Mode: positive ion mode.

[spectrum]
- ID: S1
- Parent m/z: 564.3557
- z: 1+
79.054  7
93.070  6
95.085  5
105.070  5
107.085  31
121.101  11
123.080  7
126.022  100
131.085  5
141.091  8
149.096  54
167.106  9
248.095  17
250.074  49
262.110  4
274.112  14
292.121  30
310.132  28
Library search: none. Ranked ion formulas (unconfirmed): C28H54NO8S+ (score 0.36, explains 93%). By mass alone: 149.096 C10H13O+, 141.091 C8H13O2+, 131.085 C10H11+, 123.080 C8H11O+, 107.085 C8H11+, 105.070 C8H9+, 95.085 C7H11+, 93.070 C7H9+, 79.054 C6H7+. Eluted at 5.1 min.

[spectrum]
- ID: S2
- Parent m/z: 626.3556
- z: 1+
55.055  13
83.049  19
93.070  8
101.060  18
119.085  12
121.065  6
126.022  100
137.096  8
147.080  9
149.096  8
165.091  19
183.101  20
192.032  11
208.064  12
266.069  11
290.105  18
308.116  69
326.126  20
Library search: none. No confident formula. By mass alone: 149.096 C10H13O+, 137.096 C9H13O+, 121.065 C8H9O+, 119.085 C9H11+, 101.060 C5H9O2+, 93.070 C7H9+, 83.049 C5H7O+, 55.055 C4H7+. Eluted at 5.1 min.

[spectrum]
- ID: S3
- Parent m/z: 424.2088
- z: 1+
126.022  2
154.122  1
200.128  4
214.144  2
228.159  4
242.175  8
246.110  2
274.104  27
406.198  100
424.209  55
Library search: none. Ranked ion formulas (unconfirmed): C23H31NNaO5+ (score 0.14, explains 95%). Losses from the precursor: H2O to 406.198. Eluted at 5.1 min.

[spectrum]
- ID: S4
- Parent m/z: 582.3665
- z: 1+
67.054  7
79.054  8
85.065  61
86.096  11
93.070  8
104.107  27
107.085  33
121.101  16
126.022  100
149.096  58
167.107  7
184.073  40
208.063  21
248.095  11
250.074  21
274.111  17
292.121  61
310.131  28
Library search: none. No confident formula. By mass alone: 149.096 C10H13O+, 107.085 C8H11+, 104.107 C5H14NO+, 93.070 C7H9+, 86.096 C5H12N+, 85.065 C5H9O+, 79.054 C6H7+, 67.054 C5H7+. Eluted at 5.2 min.

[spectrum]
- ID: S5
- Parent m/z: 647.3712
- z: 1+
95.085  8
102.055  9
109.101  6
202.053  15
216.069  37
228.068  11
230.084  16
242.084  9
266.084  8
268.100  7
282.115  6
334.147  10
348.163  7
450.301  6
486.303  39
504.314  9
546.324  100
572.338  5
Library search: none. Ranked ion formulas (unconfirmed): C35H55N2O7S+ (score 0.23, explains 100%). By mass alone: 109.101 C8H13+, 102.055 C4H8NO2+, 95.085 C7H11+. Eluted at 5.2 min.

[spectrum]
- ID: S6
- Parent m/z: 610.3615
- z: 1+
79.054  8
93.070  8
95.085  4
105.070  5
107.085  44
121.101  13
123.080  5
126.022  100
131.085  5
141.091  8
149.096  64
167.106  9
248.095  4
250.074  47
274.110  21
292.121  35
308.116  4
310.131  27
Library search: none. Ranked ion formulas (unconfirmed): C29H56NO10S+ (score 0.74, explains 100%). Assuming C29H56NO10S+: peaks explained: 310.131 C12H24NO6S+, 292.121 C12H22NO5S+, 274.110 C12H20NO4S+, 250.074 C9H16NO5S+, 248.095 C10H18NO4S+, 167.106 C10H15O2+, 149.096 C10H13O+, 141.091 C8H13O2+, 131.085 C10H11+, 126.022 C2H8NO3S+, 123.080 C8H11O+, 107.085 C8H11+, 105.070 C8H9+, 95.085 C7H11+, 93.070 C7H9+, 79.054 C6H7+. Eluted at 5.2 min.

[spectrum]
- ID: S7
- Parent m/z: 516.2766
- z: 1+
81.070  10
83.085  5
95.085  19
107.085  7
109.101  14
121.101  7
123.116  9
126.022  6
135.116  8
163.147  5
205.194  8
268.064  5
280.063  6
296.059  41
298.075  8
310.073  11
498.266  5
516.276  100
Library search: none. Ranked ion formulas (unconfirmed): C29H42NO5S+ (score 0.48, explains 100%); C23H43NNaO10+ (score 0.15, explains 96%). Losses from the precursor: H2O to 498.266. By mass alone: 163.147 C12H19+, 109.101 C8H13+, 107.085 C8H11+, 95.085 C7H11+, 83.085 C6H11+, 81.070 C6H9+. Eluted at 5.2 min.

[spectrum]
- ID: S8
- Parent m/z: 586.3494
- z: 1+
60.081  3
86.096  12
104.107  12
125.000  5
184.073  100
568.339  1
Probably PC 22:4, C30H52NO8P, as [M+H]+. (p = 0.86). Eluted at 5.2 min.
Fragment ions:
- 86.096: C5H12N+
- 104.107: C5H14NO+
- 125.000: C2H6O4P+
- 184.073: C5H15NO4P+

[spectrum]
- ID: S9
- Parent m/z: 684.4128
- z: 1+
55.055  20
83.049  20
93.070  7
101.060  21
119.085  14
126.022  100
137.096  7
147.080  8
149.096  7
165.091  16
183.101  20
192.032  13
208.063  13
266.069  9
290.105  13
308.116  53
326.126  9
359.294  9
Ion formula probably C34H63NNaO9S+. This ion alone may not settle the call. (p = 0.73). Eluted at 5.2 min.
Fragment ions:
- 55.055: C4H7+
- 83.049: C5H7O+
- 93.070: C7H9+
- 101.060: C5H9O2+
- 119.085: C9H11+
- 126.022: C2H8NO3S+
- 137.096: C9H13O+
- 147.080: C10H11O+
- 149.096: C10H13O+
- 165.091: C10H13O2+
- 183.101: C10H15O3+
- 192.032: C6H10NO4S+
- 208.063: C7H14NO4S+
- 266.069: C9H16NO6S+
- 290.105: C12H20NO5S+
- 308.116: C12H22NO6S+
- 326.126: C12H24NO7S+
- 359.294: C24H39O2+

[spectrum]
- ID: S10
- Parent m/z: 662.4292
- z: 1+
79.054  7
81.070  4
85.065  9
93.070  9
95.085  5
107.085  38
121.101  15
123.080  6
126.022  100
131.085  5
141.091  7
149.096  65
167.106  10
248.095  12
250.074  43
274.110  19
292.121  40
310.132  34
Ion formula probably C34H64NO9S+. (p = 0.74). Eluted at 5.2 min.
Fragment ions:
- 79.054: C6H7+
- 81.070: C6H9+
- 85.065: C5H9O+
- 93.070: C7H9+
- 95.085: C7H11+
- 107.085: C8H11+
- 123.080: C8H11O+
- 126.022: C2H8NO3S+
- 131.085: C10H11+
- 141.091: C8H13O2+
- 149.096: C10H13O+
- 167.106: C10H15O2+
- 248.095: C10H18NO4S+
- 250.074: C9H16NO5S+
- 274.110: C12H20NO4S+
- 292.121: C12H22NO5S+
- 310.132: C12H24NO6S+

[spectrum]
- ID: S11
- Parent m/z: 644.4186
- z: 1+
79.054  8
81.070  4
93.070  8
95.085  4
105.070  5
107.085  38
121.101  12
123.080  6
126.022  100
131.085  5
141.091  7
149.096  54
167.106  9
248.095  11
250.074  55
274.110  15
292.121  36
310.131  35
Ion formula probably C34H62NO8S+. This ion alone may not settle the call. (p = 0.72). Eluted at 5.2 min.
Fragment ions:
- 79.054: C6H7+
- 81.070: C6H9+
- 93.070: C7H9+
- 95.085: C7H11+
- 105.070: C8H9+
- 107.085: C8H11+
- 123.080: C8H11O+
- 126.022: C2H8NO3S+
- 131.085: C10H11+
- 141.091: C8H13O2+
- 149.096: C10H13O+
- 167.106: C10H15O2+
- 248.095: C10H18NO4S+
- 250.074: C9H16NO5S+
- 274.110: C12H20NO4S+
- 292.121: C12H22NO5S+
- 310.131: C12H24NO6S+

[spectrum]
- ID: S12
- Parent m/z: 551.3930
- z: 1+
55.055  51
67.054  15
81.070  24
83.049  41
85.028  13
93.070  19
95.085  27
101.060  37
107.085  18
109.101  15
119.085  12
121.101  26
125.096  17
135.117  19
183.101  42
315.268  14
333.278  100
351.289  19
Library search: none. Ranked ion formulas (unconfirmed): C32H55O7+ (score 0.83, explains 100%). Assuming C32H55O7+: main product ions: 351.289 C22H39O3+, 333.278 C22H37O2+, 315.268 C22H35O+, 183.101 C10H15O3+, 125.096 C8H13O+, 119.085 C9H11+, 109.101 C8H13+, 107.085 C8H11+, 101.060 C5H9O2+, 95.085 C7H11+, 93.070 C7H9+, 85.028 C4H5O2+, 83.049 C5H7O+, 81.070 C6H9+, 67.054 C5H7+, 55.055 C4H7+. Eluted at 5.3 min.

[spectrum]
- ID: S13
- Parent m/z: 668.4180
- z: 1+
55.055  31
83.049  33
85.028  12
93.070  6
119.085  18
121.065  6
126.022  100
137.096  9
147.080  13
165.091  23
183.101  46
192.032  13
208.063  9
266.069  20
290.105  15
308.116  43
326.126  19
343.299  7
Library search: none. Ranked ion formulas (unconfirmed): C36H62NO8S+ (score 0.75, explains 100%). The first would be C36H61NO8S as [M+H]+. Assuming C36H62NO8S+: peaks explained: 343.299 C24H39O+, 326.126 C12H24NO7S+, 308.116 C12H22NO6S+, 290.105 C12H20NO5S+, 266.069 C9H16NO6S+, 208.063 C7H14NO4S+, 192.032 C6H10NO4S+, 183.101 C10H15O3+, 165.091 C10H13O2+, 147.080 C10H11O+, 137.096 C9H13O+, 126.022 C2H8NO3S+, 121.065 C8H9O+, 119.085 C9H11+, 93.070 C7H9+, 85.028 C4H5O2+, 83.049 C5H7O+, 55.055 C4H7+. Eluted at 5.3 min.

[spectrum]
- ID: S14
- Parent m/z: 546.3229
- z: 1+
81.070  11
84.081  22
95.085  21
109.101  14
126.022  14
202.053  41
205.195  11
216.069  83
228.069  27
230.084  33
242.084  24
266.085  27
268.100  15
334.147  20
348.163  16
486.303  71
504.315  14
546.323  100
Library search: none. Ranked ion formulas (unconfirmed): C31H48NO5S+ (score 0.12, explains 100%). By mass alone: 109.101 C8H13+, 95.085 C7H11+, 84.081 C5H10N+, 81.070 C6H9+. Eluted at 5.3 min.

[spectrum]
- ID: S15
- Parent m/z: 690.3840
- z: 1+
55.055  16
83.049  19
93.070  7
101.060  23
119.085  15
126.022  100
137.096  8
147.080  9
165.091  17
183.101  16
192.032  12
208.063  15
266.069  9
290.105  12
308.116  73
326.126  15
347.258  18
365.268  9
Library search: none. No confident formula. By mass alone: 137.096 C9H13O+, 119.085 C9H11+, 101.060 C5H9O2+, 93.070 C7H9+, 83.049 C5H7O+, 55.055 C4H7+. Eluted at 5.3 min.

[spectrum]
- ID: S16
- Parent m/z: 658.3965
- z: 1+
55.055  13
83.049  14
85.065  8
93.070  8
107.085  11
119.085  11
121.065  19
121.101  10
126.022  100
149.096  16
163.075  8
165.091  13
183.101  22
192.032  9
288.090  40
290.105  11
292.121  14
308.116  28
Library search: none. No confident formula. By mass alone: 149.096 C10H13O+, 121.065 C8H9O+, 119.085 C9H11+, 107.085 C8H11+, 93.070 C7H9+, 85.065 C5H9O+, 83.049 C5H7O+, 55.055 C4H7+. Eluted at 5.3 min.

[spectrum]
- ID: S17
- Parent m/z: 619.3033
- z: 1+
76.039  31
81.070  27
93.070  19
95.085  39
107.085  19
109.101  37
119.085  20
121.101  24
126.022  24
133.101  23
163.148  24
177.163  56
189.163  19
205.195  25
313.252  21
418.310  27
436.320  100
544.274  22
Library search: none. Ranked ion formulas (unconfirmed): C32H47N2O8S+ (score 0.10, explains 100%). By mass alone: 163.148 C12H19+, 119.085 C9H11+, 109.101 C8H13+, 107.085 C8H11+, 95.085 C7H11+, 93.070 C7H9+, 81.070 C6H9+, 76.039 C2H6NO2+. Eluted at 5.3 min.

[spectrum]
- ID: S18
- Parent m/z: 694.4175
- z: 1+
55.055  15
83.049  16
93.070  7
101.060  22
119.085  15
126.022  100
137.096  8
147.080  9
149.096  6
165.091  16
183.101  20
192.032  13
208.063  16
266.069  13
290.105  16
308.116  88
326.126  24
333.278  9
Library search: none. No confident formula. By mass alone: 149.096 C10H13O+, 137.096 C9H13O+, 119.085 C9H11+, 101.060 C5H9O2+, 93.070 C7H9+, 83.049 C5H7O+, 55.055 C4H7+. Eluted at 5.4 min.

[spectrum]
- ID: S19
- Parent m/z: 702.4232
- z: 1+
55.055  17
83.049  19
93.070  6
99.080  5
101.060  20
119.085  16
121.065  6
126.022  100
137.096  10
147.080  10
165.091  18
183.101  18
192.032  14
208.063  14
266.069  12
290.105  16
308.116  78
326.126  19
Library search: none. No confident formula. By mass alone: 137.096 C9H13O+, 121.065 C8H9O+, 119.085 C9H11+, 101.060 C5H9O2+, 99.080 C6H11O+, 93.070 C7H9+, 83.049 C5H7O+, 55.055 C4H7+. Eluted at 5.4 min.

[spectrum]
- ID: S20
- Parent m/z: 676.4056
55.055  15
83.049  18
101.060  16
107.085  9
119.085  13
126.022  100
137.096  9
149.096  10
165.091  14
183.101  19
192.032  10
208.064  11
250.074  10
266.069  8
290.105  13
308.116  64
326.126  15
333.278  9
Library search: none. No confident formula. By mass alone: 149.096 C10H13O+, 137.096 C9H13O+, 119.085 C9H11+, 107.085 C8H11+, 101.060 C5H9O2+, 83.049 C5H7O+, 55.055 C4H7+. Eluted at 5.4 min.

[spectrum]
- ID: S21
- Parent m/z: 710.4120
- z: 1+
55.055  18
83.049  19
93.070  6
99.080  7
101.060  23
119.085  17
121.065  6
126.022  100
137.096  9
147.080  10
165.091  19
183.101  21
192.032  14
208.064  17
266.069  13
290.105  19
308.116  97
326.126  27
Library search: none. Ranked ion formulas (unconfirmed): C34H64NO12S+ (score 0.21, explains 100%). By mass alone: 137.096 C9H13O+, 121.065 C8H9O+, 119.085 C9H11+, 101.060 C5H9O2+, 99.080 C6H11O+, 93.070 C7H9+, 83.049 C5H7O+, 55.055 C4H7+. Eluted at 5.4 min.

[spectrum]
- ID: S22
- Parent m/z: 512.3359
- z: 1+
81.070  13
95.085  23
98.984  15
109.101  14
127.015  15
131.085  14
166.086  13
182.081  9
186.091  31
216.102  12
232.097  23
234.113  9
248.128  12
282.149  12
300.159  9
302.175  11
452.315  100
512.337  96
Likely formula C31H45NO5 ([M+H]+, ion C31H46NO5+). (p = 0.84). Eluted at 5.4 min.
Fragment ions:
- 81.070: C6H9+
- 95.085: C7H11+
- 109.101: C8H13+
- 131.085: C10H11+
- 166.086: C9H12NO2+
- 182.081: C9H12NO3+
- 186.091: C12H12NO+
- 216.102: C13H14NO2+
- 232.097: C13H14NO3+
- 234.113: C13H16NO3+
- 248.128: C14H18NO3+
- 282.149: C18H20NO2+
- 300.159: C18H22NO3+
- 302.175: C18H24NO3+
- 452.315: C29H42NO3+ (loss of C2H4O2)
- 512.337: C31H46NO5+ (precursor)

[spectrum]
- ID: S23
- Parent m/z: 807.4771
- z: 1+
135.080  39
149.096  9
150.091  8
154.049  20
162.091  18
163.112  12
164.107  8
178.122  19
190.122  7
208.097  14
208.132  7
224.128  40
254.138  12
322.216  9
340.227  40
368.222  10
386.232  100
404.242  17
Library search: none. No confident formula. By mass alone: 164.107 C10H14NO+, 163.112 C11H15O+, 154.049 C7H8NO3+, 150.091 C9H12NO+, 135.080 C9H11O+. Eluted at 5.4 min.

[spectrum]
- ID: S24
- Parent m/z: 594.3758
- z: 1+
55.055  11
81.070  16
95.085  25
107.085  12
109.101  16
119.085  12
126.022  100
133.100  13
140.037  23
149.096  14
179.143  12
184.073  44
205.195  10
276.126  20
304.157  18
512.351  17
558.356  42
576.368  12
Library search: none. No confident formula. Losses from the precursor: 2 H2O to 558.356. By mass alone: 149.096 C10H13O+, 119.085 C9H11+, 109.101 C8H13+, 107.085 C8H11+, 95.085 C7H11+, 81.070 C6H9+, 55.055 C4H7+. Eluted at 5.4 min.

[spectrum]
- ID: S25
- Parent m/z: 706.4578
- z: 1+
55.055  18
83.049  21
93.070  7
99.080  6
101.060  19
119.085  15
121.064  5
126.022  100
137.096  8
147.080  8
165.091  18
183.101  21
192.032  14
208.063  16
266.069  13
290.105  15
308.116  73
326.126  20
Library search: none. No confident formula. By mass alone: 137.096 C9H13O+, 119.085 C9H11+, 101.060 C5H9O2+, 99.080 C6H11O+, 93.070 C7H9+, 83.049 C5H7O+, 55.055 C4H7+. Eluted at 5.4 min.

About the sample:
Source given for the study: environmental samples
Mass spectrometer: Q Exactive
Run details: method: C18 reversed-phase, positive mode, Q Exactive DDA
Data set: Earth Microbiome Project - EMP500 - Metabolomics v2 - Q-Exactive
